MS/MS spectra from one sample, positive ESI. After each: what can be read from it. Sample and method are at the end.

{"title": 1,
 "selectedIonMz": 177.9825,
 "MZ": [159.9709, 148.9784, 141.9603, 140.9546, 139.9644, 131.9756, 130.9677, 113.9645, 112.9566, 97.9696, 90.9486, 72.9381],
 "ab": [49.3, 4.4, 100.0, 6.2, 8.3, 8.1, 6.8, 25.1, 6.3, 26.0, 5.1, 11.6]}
Likely inorganic or metal-containing ion. Elutes at 1201 s.

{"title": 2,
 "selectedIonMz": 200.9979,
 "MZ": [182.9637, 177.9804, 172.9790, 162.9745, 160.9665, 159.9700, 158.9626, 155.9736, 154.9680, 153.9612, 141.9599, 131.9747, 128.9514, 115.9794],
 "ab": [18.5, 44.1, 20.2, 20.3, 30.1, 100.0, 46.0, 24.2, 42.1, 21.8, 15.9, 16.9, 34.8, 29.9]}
Likely inorganic or metal-containing ion. Elutes at 1201 s.

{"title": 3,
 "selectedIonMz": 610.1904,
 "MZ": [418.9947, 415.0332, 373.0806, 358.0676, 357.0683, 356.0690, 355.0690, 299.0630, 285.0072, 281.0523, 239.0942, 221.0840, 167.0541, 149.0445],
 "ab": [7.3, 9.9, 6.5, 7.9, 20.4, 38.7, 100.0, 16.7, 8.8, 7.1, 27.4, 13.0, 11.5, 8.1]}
Likely siloxane background ion. Elutes at 1107 s.

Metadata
Mass spectrometer: Maxis II HD Bruker q-TOF
Method: filtering window 10 Da
Run type: blank
Study: Filtering window from 0.5 to 10 Da - NIH natural products plate 15
Tags: Spectral libraries, Filtering windows, NIH
